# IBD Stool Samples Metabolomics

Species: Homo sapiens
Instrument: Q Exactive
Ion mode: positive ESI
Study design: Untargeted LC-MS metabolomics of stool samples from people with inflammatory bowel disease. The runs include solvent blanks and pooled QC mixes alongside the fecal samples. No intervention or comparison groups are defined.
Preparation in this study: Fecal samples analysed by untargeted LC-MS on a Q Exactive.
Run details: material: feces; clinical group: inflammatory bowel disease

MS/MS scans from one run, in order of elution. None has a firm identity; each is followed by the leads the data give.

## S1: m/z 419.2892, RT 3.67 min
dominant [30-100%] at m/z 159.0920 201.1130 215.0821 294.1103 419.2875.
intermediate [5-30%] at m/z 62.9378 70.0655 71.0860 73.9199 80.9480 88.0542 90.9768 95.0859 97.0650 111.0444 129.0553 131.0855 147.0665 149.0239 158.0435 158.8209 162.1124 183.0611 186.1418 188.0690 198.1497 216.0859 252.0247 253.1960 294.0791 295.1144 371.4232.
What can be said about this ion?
Best ion formula, uncertain: C22H40N2NaO4+. Another ion of the same compound would help confirm this. Confidence 0.65.

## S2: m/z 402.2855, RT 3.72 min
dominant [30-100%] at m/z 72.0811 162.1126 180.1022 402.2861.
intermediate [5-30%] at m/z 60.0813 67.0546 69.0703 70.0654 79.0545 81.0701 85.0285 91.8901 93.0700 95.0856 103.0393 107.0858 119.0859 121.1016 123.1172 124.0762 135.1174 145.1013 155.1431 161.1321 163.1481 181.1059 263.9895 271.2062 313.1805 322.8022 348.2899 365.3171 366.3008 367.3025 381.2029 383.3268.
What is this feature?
Best ion formula, uncertain: C21H40NO6+. Confidence 0.54.

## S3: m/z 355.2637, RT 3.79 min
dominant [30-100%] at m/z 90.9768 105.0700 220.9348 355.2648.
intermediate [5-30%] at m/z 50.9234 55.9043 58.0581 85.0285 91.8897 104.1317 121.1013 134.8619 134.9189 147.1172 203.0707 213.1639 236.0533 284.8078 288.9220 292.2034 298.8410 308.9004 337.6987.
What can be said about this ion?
The ion is C24H35O2+. This scan alone may not settle the call.

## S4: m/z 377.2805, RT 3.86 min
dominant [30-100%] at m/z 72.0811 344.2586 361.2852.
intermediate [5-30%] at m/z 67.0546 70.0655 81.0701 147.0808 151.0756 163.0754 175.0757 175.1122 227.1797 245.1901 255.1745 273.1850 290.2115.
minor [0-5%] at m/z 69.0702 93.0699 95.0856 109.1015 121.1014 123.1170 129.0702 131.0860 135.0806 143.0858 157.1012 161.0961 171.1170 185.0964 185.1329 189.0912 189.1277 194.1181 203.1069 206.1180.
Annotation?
The ion is C22H37N2O3+.

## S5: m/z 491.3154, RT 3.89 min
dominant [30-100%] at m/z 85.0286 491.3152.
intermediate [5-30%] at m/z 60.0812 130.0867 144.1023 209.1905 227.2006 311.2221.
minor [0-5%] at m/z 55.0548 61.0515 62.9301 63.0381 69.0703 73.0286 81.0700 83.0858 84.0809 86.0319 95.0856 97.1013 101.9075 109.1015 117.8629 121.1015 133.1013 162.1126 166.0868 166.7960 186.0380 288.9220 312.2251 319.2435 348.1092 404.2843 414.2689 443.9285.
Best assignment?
Low-mass fragments fit 144.1023 C7H14NO2+, 130.0867 C6H12NO2+, 85.0286 C4H5O2+, 60.0812 C3H10N+. Formula candidates: C23H45FN4O4P+ (score 0.67, explains 96%); C24H47N2O6S+ (score 0.31, explains 93%). Top candidate: [M+H]+ of C23H44FN4O4P.

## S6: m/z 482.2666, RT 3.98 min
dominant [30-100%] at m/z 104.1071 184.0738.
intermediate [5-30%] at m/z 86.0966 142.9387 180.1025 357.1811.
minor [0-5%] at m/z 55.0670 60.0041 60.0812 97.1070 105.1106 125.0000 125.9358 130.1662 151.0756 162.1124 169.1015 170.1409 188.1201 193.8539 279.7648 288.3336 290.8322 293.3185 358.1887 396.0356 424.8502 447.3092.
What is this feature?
Low-mass fragments fit 104.1071 C5H14NO+, 86.0966 C5H12N+.

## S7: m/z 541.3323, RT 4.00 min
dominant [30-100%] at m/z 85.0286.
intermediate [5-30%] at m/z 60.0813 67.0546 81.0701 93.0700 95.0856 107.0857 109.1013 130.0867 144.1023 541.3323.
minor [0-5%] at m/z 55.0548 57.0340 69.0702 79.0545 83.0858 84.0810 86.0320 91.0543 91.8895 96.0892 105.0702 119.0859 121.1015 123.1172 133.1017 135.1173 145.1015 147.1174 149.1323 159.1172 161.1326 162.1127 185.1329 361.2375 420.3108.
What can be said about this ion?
Low-mass fragments fit 144.1023 C7H14NO2+, 130.0867 C6H12NO2+, 95.0856 C7H11+, 93.0700 C7H9+, 85.0286 C4H5O2+, 81.0701 C6H9+, 67.0546 C5H7+, 60.0813 C3H10N+.

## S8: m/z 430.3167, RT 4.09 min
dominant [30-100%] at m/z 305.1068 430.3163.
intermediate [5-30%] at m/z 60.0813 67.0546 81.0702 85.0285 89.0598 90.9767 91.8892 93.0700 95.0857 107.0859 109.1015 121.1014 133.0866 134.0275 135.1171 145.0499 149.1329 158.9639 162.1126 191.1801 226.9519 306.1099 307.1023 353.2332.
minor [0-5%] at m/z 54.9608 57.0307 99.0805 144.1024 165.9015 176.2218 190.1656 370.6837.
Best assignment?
The ion is C23H44NO6+. This scan alone may not settle the call. Some main peaks are unassigned, so the spectrum may be mixed.
